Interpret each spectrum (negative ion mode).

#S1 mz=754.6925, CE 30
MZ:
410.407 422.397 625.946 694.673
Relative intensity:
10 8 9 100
Mass differences fit C2H4O2 to 694.673. Composition C46H92NO6-; not identified further. Class: Sphingolipids. This scan alone may not settle the call. Estimated probability 0.95. tR 19.7 min.

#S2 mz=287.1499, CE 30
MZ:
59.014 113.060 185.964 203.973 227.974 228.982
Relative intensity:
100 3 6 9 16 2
Tentative composition C14H23O6-. Estimated probability 0.57. The spectrum may be mixed. tR 19.7 min.

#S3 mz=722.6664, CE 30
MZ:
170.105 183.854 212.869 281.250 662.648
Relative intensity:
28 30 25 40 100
Mass differences fit C2H4O2 to 662.648. Composition C45H88NO5-; not identified further. tR 19.7 min.

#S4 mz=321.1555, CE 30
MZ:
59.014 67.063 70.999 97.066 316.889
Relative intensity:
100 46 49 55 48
Composition C14H25O8-; not identified further. This scan alone may not settle the call. Estimated probability 0.91. tR 19.7 min.

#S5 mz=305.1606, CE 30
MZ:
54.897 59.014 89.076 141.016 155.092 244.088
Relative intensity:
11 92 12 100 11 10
Tentative composition C14H25O7-. This scan alone may not settle the call. Much of the strong signal is not assigned to this ion. The spectrum may be mixed. tR 19.7 min.

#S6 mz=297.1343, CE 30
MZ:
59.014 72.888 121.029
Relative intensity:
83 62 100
Tentative composition C15H21O6-. Estimated probability 0.66. The spectrum may be mixed. tR 19.7 min.

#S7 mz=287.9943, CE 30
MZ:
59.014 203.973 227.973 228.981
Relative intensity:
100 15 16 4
Mass differences fit C2H4O2 to 227.973. Formula candidates: C8H8N3O5P2- (score 0.67, explains 100%); C6H11NO8PS- (score 0.15, explains 91%). If right, neutral C8H9N3O5P2, [M-H]-. tR 19.7 min.

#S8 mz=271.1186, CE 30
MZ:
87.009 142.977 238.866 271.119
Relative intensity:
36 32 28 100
Composition C13H19O6-; not identified further. This scan alone may not settle the call. tR 19.7 min.

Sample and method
Instrument: Thermo Orbitrap ID-X Tribrid
Preparation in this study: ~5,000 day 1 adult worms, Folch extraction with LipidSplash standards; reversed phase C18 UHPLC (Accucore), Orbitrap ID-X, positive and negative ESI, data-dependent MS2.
Run type: pooled QC
Method: negative mode lipidomics, C18
Run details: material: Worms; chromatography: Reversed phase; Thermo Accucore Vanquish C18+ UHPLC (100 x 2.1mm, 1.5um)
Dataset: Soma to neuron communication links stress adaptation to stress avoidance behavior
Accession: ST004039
